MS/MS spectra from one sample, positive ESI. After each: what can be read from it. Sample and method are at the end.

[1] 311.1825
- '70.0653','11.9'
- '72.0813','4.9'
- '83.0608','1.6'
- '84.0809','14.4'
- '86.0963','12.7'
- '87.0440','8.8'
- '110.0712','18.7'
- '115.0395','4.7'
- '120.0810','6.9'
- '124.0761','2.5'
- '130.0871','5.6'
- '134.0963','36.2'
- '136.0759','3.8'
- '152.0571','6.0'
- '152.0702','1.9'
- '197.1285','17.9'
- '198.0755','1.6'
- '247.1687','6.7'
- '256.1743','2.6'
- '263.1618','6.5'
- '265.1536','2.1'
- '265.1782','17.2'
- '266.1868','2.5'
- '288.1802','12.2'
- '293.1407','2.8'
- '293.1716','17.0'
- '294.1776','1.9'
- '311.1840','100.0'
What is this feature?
Candidate ion formulas, none certain: C13H23N6O3+ (score 0.90, explains 81%). Top candidate: [M+H]+ of C13H22N6O3. Under C13H23N6O3+: fragment formulas: 293.1716 C13H21N6O2+, 265.1782 C12H21N6O+, 263.1618 C12H19N6O+, 197.1285 C10H17N2O2+, 152.0702 C8H10NO2+, 152.0571 C5H6N5O+, 136.0759 C8H10NO+, 134.0963 C9H12N+, 130.0871 C6H12NO2+, 124.0761 C7H10NO+, 120.0810 C8H10N+, 115.0395 C5H7O3+, 110.0712 C5H8N3+, 87.0440 C4H7O2+, 86.0963 C5H12N+, 84.0809 C5H10N+, 83.0608 C4H7N2+, 72.0813 C4H10N+, 70.0653 C4H8N+. Losses from the precursor: H2O to 293.1716, CH2O2 to 265.1782. tR 2.6 min.

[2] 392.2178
- '56.0499','1.8'
- '70.0654','100.0' C4H8N+
- '72.0810','14.3' C4H10N+
- '74.0602','4.4' C3H8NO+
- '84.0444','1.5'
- '84.0808','15.1' C5H10N+
- '86.0965','18.3' C5H12N+
- '91.0544','1.6'
- '98.0600','2.1'
- '104.0529','4.4'
- '110.0710','5.2' C5H8N3+
- '116.0704','5.2' C5H10NO2+
- '120.0807','14.2' C8H10N+
- '129.1022','6.5' C6H13N2O+
- '130.0860','5.2' C6H12NO2+
- '132.1015','4.2' C6H14NO2+
- '136.0756','39.0' C8H10NO+
- '147.1125','6.2' C6H15N2O2+
- '156.0768','1.5'
- '169.1334','2.4'
- '217.1364','2.1'
- '229.1546','78.2' C11H21N2O3+
- '230.1578','1.9'
- '233.1282','18.7' C13H17N2O2+
- '261.1216','7.7'
- '295.1649','1.7'
- '309.1821','1.6'
- '392.2224','8.0' C20H30N3O5+ (precursor)
What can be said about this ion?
Tentatively Tyr-Pro-Ile, CCC(C)C(NC(=O)C1CCCN1C(=O)C(N)Cc1ccc(O)cc1)C(=O)O or a related isomer (C20H29N3O5, [M+H]+). Estimated probability 0.53. tR 2.6 min.
Candidates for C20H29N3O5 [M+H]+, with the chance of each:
  Tyr-Pro-Ile, CCC(C)C(NC(=O)C1CCCN1C(=O)C(N)Cc1ccc(O)cc1)C(=O)O: 0.18
  Tyr-Pro-Leu, CC(C)CC(NC(=O)C1CCCN1C(=O)C(N)Cc1ccc(O)cc1)C(=O)O: 0.18
  not listed: 0.64

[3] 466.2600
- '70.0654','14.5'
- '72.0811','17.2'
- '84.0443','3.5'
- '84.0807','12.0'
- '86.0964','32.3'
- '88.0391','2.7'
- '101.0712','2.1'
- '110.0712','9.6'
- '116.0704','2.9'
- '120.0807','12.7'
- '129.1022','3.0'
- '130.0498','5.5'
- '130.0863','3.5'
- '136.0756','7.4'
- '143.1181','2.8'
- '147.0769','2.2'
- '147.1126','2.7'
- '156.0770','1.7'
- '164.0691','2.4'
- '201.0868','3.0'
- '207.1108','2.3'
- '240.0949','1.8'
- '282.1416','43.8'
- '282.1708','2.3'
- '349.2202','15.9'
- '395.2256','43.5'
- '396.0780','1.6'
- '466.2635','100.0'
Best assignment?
By mass alone: 147.1126 C6H15N2O2+, 143.1181 C7H15N2O+, 136.0756 C8H10NO+, 130.0863 C6H12NO2+, 130.0498 C5H8NO3+, 129.1022 C6H13N2O+, 120.0807 C8H10N+, 116.0704 C5H10NO2+, 110.0712 C5H8N3+, 88.0391 C3H6NO2+, 86.0964 C5H12N+, 84.0807 C5H10N+, 84.0443 C4H6NO+, 72.0811 C4H10N+, 70.0654 C4H8N+. Possible markers: 136.0756 (tyrosine immonium), 120.0807 (phenylalanine immonium), 110.0712 (histidine immonium). tR 2.6 min.

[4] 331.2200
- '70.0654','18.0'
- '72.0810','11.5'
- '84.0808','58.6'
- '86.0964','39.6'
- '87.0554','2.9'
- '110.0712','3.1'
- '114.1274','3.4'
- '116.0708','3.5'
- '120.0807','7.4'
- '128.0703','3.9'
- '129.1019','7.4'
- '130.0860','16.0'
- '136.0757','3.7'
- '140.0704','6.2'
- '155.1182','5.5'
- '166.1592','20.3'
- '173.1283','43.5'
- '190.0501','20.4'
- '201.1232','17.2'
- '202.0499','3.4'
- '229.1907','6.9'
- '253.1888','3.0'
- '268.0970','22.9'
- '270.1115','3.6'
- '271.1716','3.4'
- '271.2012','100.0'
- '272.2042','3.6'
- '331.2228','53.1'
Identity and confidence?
By mass alone: 166.1592 C11H20N+, 130.0860 C6H12NO2+, 120.0807 C8H10N+, 86.0964 C5H12N+, 84.0808 C5H10N+, 72.0810 C4H10N+, 70.0654 C4H8N+. Possible markers: 86.0964 (leucine or isoleucine immonium), 84.0808 (lysine or pipecolate immonium), 70.0654 (proline immonium). tR 2.6 min.

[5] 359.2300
- '70.0654','25.0' C4H8N+
- '72.0810','7.5' C4H10N+
- '84.0808','14.4' C5H10N+
- '86.0965','100.0' C5H12N+
- '87.0553','5.5' C3H7N2O+
- '88.0395','3.7'
- '98.0236','4.3' C4H4NO2+
- '104.0526','5.2'
- '110.0712','4.4' C5H8N3+
- '116.0707','6.8' C5H10NO2+
- '120.0807','5.9' C8H10N+
- '128.0705','5.8' C6H10NO2+
- '129.1020','5.3' C6H13N2O+
- '130.0861','6.6' C6H12NO2+
- '132.0804','3.8'
- '132.1016','8.4' C6H14NO2+
- '141.1020','13.3' C7H13N2O+
- '155.1177','24.6' C8H15N2O+
- '166.0863','5.0' C9H12NO2+
- '170.0600','3.9'
- '174.0759','9.7' C7H12NO4+
- '183.1127','25.0' C9H15N2O2+
- '200.1392','92.1' C9H18N3O2+
- '201.1231','6.9' C9H17N2O3+
- '201.1429','3.4'
- '228.1345','17.0' C10H18N3O3+
- '229.1548','9.4' C11H21N2O3+
- '325.1756','4.5'
Identity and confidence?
Tentatively Asn-Leu-Ile, CCC(C)C(NC(=O)C(CC(C)C)NC(=O)C(N)CC(N)=O)C(=O)O or a related isomer (C16H30N4O5, [M+H]+). Class: Polypeptides. Estimated probability 0.52. tR 2.6 min.

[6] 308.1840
- '60.0560','12.7'
- '70.0654','20.3' C4H8N+
- '72.0810','67.6' C4H10N+
- '74.0601','4.0' C3H8NO+
- '84.0443','4.5' C4H6NO+
- '84.0809','23.3' C5H10N+
- '86.0965','29.8' C5H12N+
- '87.0441','9.9' C4H7O2+
- '96.0441','7.3' C5H6NO+
- '107.0489','4.7' C7H7O+
- '110.0713','10.3'
- '114.1026','32.5'
- '115.0864','3.8'
- '120.0809','10.4' C8H10N+
- '130.0860','3.9' C6H12NO2+
- '131.1290','45.1'
- '137.0596','48.8' C8H9O2+
- '177.0542','7.0' C10H9O3+
- '187.1443','8.5'
- '204.1382','16.6' C13H18NO+
- '219.0649','4.0'
- '222.1482','9.6' C13H20NO2+ (loss of C4H6O2)
- '229.1255','9.8'
- '248.0742','4.0'
- '279.1616','10.5'
- '290.1375','25.6'
- '299.6722','10.5'
- '308.1841','100.0' C17H26NO4+ (precursor)
Identity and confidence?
Best ion formula, uncertain: C17H26NO4+. This scan alone may not settle the call. Estimated probability 0.78. tR 2.7 min.

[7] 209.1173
- '67.0546','11.4' C5H7+
- '69.0703','4.1' C5H9+
- '79.0545','11.7' C6H7+
- '81.0337','5.1' C5H5O+
- '81.0700','10.7' C6H9+
- '84.0809','9.6'
- '91.0541','9.5' C7H7+
- '93.0700','16.8' C7H9+
- '95.0490','8.8' C6H7O+
- '97.0649','4.4' C6H9O+
- '105.0697','4.3' C8H9+
- '107.0493','10.1' C7H7O+
- '107.0855','22.4' C8H11+
- '119.0855','12.9' C9H11+ (loss of C3H6O3)
- '121.0650','4.5' C8H9O+ (loss of C4H8O2)
- '121.1011','51.0' C9H13+ (loss of C3H4O3)
- '131.0854','49.2' C10H11+ (loss of C2H6O3)
- '135.1169','39.6' C10H15+ (loss of C2H2O3)
- '145.1011','57.4' C11H13+ (loss of CH2O2 + H2O)
- '147.0804','4.4' C10H11O+ (loss of C2H6O2)
- '149.0596','13.1' C9H9O2+ (loss of C3H8O)
- '149.0961','100.0' C10H13O+ (loss of C2H4O2)
- '150.0996','5.1'
- '163.1116','65.8' C11H15O+ (loss of CH2O2)
- '167.1072','19.1' C10H15O2+ (loss of C2H2O)
- '173.0964','5.5' C12H13O+ (loss of 2 H2O)
- '191.1066','67.5' C12H15O2+ (loss of H2O)
- '209.1161','50.7' C12H17O3+ (precursor)
What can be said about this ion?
Tentatively 12-hydroxyjasmonic acid, O=C(O)CC1CCC(=O)C1CC=CCCO or a related isomer (C12H18O4, [M+H-H2O]+). Estimated probability 0.63. tR 2.7 min.
Candidates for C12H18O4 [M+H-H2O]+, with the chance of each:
  12-hydroxyjasmonic acid, O=C(O)CC1CCC(=O)C1CC=CCCO: 0.22
  4'-hydroxyjasmonic acid, CC(O)C=CCC1C(=O)CCC1CC(=O)O: 0.06
  not listed: 0.72

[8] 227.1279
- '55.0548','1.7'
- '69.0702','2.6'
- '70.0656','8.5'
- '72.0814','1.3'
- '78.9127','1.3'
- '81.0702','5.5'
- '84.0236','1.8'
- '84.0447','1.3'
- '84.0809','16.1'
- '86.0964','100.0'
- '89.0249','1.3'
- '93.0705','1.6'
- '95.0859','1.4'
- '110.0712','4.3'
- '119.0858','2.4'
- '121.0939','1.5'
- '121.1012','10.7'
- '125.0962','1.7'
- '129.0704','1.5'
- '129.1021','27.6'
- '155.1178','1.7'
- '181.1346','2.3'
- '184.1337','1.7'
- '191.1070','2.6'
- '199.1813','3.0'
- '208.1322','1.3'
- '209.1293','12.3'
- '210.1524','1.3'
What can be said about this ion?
By mass alone: 121.1012 C9H13+, 86.0964 C5H12N+, 84.0809 C5H10N+, 81.0702 C6H9+, 70.0656 C4H8N+. Possible markers: 86.0964 (leucine or isoleucine immonium), 84.0809 (lysine or pipecolate immonium). tR 2.7 min.

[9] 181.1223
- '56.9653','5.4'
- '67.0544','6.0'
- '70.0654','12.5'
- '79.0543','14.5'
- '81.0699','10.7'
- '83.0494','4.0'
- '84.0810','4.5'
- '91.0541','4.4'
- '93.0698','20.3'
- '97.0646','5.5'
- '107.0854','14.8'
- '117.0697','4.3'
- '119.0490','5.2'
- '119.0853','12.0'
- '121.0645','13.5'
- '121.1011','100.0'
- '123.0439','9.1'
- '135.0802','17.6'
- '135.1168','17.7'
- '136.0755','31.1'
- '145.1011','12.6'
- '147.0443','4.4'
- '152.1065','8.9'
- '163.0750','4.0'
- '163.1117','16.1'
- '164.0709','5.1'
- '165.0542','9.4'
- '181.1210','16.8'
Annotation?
Losses from the precursor: H2O to 163.1117, CH2O2 to 135.1168, C2H6O to 135.0802, C2H4O2 to 121.1011. By mass alone: 163.1117 C11H15O+, 136.0755 C8H10NO+, 135.1168 C10H15+, 123.0439 C7H7O2+, 121.1011 C9H13+, 119.0853 C9H11+, 107.0854 C8H11+, 97.0646 C6H9O+, 93.0698 C7H9+, 81.0699 C6H9+, 79.0543 C6H7+, 67.0544 C5H7+. Possible markers: 136.0755 (tyrosine immonium). tR 2.7 min.

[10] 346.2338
- '56.0498','5.2' C3H6N+
- '69.0702','3.1'
- '70.0655','15.6' C4H8N+
- '72.0810','12.4' C4H10N+
- '74.0603','13.4' C3H8NO+
- '84.0808','12.7' C5H10N+
- '86.0965','70.8' C5H12N+
- '101.0710','9.8' C4H9N2O+
- '110.0714','6.9' C5H8N3+
- '120.0807','13.4' C8H10N+
- '126.0217','6.8'
- '129.1023','6.6' C6H13N2O+
- '130.0861','6.6' C6H12NO2+
- '132.1014','4.9' C6H14NO2+
- '140.0706','6.3' C7H10NO2+
- '142.1227','11.0' C8H16NO+
- '143.1180','8.0' C7H15N2O+
- '150.0914','3.1'
- '169.1328','2.9'
- '172.0392','6.6' C10H6NO2+
- '186.1120','3.1'
- '187.1440','100.0' C9H19N2O2+
- '204.0654','19.8'
- '205.0691','10.1'
- '215.1390','29.9' C10H19N2O3+
- '221.1534','5.9' C14H21O2+
- '233.1489','10.1' C10H21N2O4+
- '309.1810','2.8'
Which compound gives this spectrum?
Tentatively Thr-Leu-Ile, CCC(C)C(NC(=O)C(CC(C)C)NC(=O)C(N)C(C)O)C(=O)O or a related isomer (C16H31N3O5, [M+H]+). Class: Polypeptides. Estimated probability 0.52. tR 2.7 min.
Candidates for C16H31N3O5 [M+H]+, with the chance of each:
  Thr-Ile-Ile, CCC(C)C(NC(=O)C(NC(=O)C(N)C(C)O)C(C)CC)C(=O)O: 0.18
  Thr-Leu-Ile, CCC(C)C(NC(=O)C(CC(C)C)NC(=O)C(N)C(C)O)C(=O)O: 0.05
  Thr-Ile-Leu, CCC(C)C(NC(=O)C(N)C(C)O)C(=O)NC(CC(C)C)C(=O)O: 0.04
  not listed: 0.73

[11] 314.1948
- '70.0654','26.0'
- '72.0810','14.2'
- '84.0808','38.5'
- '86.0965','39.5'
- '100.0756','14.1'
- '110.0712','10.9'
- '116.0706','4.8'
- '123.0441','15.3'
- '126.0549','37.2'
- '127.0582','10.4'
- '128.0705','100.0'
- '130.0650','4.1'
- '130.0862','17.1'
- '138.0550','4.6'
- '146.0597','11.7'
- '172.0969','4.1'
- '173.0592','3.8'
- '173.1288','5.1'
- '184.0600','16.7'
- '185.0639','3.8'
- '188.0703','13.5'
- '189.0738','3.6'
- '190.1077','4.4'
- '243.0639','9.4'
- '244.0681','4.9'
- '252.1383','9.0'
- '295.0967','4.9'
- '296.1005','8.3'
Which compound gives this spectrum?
Candidate ion formulas, none certain: C16H28NO5+ (score 0.17, explains 69%). By mass alone: 130.0862 C6H12NO2+, 128.0705 C6H10NO2+, 126.0549 C6H8NO2+, 123.0441 C7H7O2+, 110.0712 C5H8N3+, 100.0756 C5H10NO+, 86.0965 C5H12N+, 84.0808 C5H10N+, 72.0810 C4H10N+, 70.0654 C4H8N+. Possible markers: 86.0965 (leucine or isoleucine immonium), 84.0808 (lysine or pipecolate immonium), 70.0654 (proline immonium). tR 2.7 min.

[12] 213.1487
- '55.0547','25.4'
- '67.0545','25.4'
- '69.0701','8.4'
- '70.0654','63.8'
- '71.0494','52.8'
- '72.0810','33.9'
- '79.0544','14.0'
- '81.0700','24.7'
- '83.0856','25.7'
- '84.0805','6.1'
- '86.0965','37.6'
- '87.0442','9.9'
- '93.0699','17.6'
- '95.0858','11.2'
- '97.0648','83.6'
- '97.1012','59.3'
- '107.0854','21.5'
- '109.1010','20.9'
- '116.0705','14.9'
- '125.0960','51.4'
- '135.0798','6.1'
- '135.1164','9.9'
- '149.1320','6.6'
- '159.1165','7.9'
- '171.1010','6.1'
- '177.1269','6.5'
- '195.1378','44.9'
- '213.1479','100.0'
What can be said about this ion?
Losses from the precursor: H2O to 195.1378. By mass alone: 149.1320 C11H17+, 135.1164 C10H15+, 125.0960 C8H13O+, 109.1010 C8H13+, 107.0854 C8H11+, 97.1012 C7H13+, 97.0648 C6H9O+, 95.0858 C7H11+, 93.0699 C7H9+, 87.0442 C4H7O2+, 83.0856 C6H11+, 81.0700 C6H9+, 79.0544 C6H7+, 71.0494 C4H7O+, 69.0701 C5H9+, 67.0545 C5H7+, 55.0547 C4H7+. tR 2.8 min.

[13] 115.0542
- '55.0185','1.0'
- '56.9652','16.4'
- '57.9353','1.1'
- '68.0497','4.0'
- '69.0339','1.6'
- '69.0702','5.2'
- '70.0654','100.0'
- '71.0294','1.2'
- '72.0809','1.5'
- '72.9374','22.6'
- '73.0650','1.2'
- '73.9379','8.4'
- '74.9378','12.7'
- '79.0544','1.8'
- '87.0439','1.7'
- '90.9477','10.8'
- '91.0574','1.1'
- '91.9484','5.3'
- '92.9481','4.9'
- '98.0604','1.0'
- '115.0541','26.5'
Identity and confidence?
Unknown. tR 2.8 min.

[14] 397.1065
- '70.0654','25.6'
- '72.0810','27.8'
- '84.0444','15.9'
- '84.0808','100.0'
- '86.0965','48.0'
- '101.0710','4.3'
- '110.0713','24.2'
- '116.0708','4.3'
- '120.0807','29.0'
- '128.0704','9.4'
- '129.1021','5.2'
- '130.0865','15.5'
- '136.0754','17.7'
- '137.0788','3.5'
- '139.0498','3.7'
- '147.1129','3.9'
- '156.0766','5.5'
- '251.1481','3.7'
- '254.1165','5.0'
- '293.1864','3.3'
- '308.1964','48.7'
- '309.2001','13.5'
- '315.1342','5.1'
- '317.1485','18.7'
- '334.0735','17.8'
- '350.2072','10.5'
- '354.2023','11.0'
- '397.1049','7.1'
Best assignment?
By mass alone: 156.0766 C6H10N3O2+, 130.0865 C6H12NO2+, 129.1021 C6H13N2O+, 128.0704 C6H10NO2+, 120.0807 C8H10N+, 110.0713 C5H8N3+, 86.0965 C5H12N+, 84.0808 C5H10N+, 84.0444 C4H6NO+, 72.0810 C4H10N+, 70.0654 C4H8N+. Possible markers: 120.0807 (phenylalanine immonium), 110.0713 (histidine immonium), 86.0965 (leucine or isoleucine immonium). tR 2.8 min.

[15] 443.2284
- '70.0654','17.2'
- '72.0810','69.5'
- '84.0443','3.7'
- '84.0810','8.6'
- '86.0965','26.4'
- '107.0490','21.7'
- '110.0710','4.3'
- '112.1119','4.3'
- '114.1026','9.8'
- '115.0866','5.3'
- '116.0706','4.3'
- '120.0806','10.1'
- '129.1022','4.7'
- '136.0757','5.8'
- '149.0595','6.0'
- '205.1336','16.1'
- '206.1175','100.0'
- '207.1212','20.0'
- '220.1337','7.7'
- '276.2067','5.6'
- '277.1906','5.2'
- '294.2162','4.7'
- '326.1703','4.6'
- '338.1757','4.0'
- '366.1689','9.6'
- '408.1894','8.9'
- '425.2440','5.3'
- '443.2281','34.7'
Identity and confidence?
Candidate ion formulas, none certain: C23H31N4O5+ (score 0.38, explains 93%). By mass alone: 136.0757 C8H10NO+, 120.0806 C8H10N+, 115.0866 C5H11N2O+, 114.1026 C5H12N3+, 107.0490 C7H7O+, 86.0965 C5H12N+, 84.0810 C5H10N+, 72.0810 C4H10N+, 70.0654 C4H8N+. Possible markers: 86.0965 (leucine or isoleucine immonium), 70.0654 (proline immonium). tR 2.8 min.

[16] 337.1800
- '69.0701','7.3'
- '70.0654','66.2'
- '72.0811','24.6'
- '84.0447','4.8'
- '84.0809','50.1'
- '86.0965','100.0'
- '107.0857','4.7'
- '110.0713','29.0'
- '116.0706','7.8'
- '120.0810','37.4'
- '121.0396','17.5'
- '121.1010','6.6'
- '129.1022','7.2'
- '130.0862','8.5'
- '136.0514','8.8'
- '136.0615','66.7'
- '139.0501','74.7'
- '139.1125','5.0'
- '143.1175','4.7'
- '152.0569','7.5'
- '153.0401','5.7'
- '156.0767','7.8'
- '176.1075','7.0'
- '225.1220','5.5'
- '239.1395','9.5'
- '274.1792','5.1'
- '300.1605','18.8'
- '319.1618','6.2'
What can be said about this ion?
By mass alone: 130.0862 C6H12NO2+, 129.1022 C6H13N2O+, 121.1010 C9H13+, 120.0810 C8H10N+, 116.0706 C5H10NO2+, 110.0713 C5H8N3+, 86.0965 C5H12N+, 84.0809 C5H10N+, 72.0811 C4H10N+, 70.0654 C4H8N+, 69.0701 C5H9+. Possible markers: 120.0810 (phenylalanine immonium), 110.0713 (histidine immonium), 86.0965 (leucine or isoleucine immonium). tR 2.8 min.

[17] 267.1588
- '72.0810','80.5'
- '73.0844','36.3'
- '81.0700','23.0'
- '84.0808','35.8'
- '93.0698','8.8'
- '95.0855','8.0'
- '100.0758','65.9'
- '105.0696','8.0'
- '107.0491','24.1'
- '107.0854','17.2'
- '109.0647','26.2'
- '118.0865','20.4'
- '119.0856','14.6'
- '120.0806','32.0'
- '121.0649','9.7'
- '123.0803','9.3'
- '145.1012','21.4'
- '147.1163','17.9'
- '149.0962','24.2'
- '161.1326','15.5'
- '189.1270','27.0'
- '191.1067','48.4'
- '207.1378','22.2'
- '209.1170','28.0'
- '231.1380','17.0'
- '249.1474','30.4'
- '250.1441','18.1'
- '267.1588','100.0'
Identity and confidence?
Losses from the precursor: H2O to 249.1474, 2 H2O to 231.1380, C2H4O2 to 207.1378. By mass alone: 161.1326 C12H17+, 149.0962 C10H13O+, 147.1163 C11H15+, 145.1012 C11H13+, 123.0803 C8H11O+, 121.0649 C8H9O+, 120.0806 C8H10N+, 119.0856 C9H11+, 118.0865 C5H12NO2+, 109.0647 C7H9O+, 107.0854 C8H11+, 107.0491 C7H7O+, 105.0696 C8H9+, 100.0758 C5H10NO+, 95.0855 C7H11+, 93.0698 C7H9+, 84.0808 C5H10N+, 81.0700 C6H9+, 72.0810 C4H10N+. Possible markers: 120.0806 (phenylalanine immonium), 84.0808 (lysine or pipecolate immonium). tR 2.8 min.

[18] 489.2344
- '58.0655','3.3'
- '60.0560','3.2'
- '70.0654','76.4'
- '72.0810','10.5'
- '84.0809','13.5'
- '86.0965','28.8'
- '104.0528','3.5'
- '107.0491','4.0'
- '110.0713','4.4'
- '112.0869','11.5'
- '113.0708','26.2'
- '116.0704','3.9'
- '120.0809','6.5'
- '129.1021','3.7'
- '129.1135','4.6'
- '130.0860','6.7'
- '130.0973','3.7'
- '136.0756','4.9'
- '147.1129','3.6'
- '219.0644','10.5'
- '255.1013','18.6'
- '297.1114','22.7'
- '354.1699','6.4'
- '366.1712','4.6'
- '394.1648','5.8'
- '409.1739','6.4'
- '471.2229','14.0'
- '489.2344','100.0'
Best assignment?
Candidate ion formulas, none certain: C24H33N4O7+ (score 0.64, explains 100%). Top candidate: [M+H]+ of C24H32N4O7. Under C24H33N4O7+: fragment formulas: 471.2229 C24H31N4O6+, 409.1739 C23H25N2O5+, 394.1648 C23H24NO5+, 366.1712 C22H24NO4+, 354.1699 C21H24NO4+, 297.1114 C18H17O4+, 255.1013 C16H15O3+, 219.0644 C12H11O4+, 147.1129 C6H15N2O2+, 136.0756 C8H10NO+, 130.0973 C5H12N3O+, 130.0860 C6H12NO2+, 129.1135 C5H13N4+, 129.1021 C6H13N2O+, 120.0809 C8H10N+, 116.0704 C5H10NO2+, 113.0708 C5H9N2O+, 112.0869 C5H10N3+, 110.0713 C5H8N3+, 107.0491 C7H7O+, 86.0965 C5H12N+, 84.0809 C5H10N+, 72.0810 C4H10N+, 70.0654 C4H8N+, 58.0655 C3H8N+. Losses from the precursor: H2O to 471.2229. tR 2.8 min.

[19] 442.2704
- '70.0654','37.8' C4H8N+
- '72.0811','63.0' C4H10N+
- '84.0809','28.8' C5H10N+
- '86.0965','76.2' C5H12N+
- '101.0715','3.0'
- '102.0554','3.6'
- '107.0492','21.2' C7H7O+
- '110.0717','17.3' C5H8N3+
- '112.1125','4.9' C7H14N+
- '116.0708','10.8' C5H10NO2+
- '120.0806','19.4' C8H10N+
- '129.1023','21.7' C6H13N2O+
- '130.0862','3.9'
- '136.0757','23.9' C8H10NO+
- '147.1136','5.0' C6H15N2O2+
- '149.0602','3.2'
- '156.0772','5.0' C6H10N3O2+
- '169.1340','3.0'
- '187.1445','4.4' C9H19N2O2+
- '205.1342','15.7' C12H17N2O+
- '206.1175','100.0' C12H16NO2+
- '220.1338','9.2' C13H18NO2+
- '249.1617','4.5'
- '276.2079','9.6'
- '277.1918','6.3' C16H25N2O2+
- '327.6817','3.0'
- '425.2402','3.4'
- '442.2693','63.4' C25H36N3O4+ (precursor)
Best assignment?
Likely formula C25H35N3O4 ([M+H]+, ion C25H36N3O4+). Estimated probability 0.83. tR 2.8 min.
Candidates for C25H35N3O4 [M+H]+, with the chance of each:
  NCCCCN(CCCNC(=O)CCc1ccc(O)cc1)C(=O)CCc1ccc(O)cc1 (in silico): 0.09
  O=C(CCc1ccc(O)cc1)NCCCCNCCCNC(=O)CCc1ccc(O)cc1 (in silico): 0.05
  not listed: 0.86

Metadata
Source: Mus musculus
Acquired on: Q Exactive
Strain: C57BL/6N
Extract: methanol-water (1:1)
Treatment: BBS (control)
Method: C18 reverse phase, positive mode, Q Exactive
Material: stool
Time: necropsy
Sleep: sleep deprivation
Latitude and longitude as deposited: 42.06 N, 87.67 W
Project: ONR Primary - Stool
MassIVE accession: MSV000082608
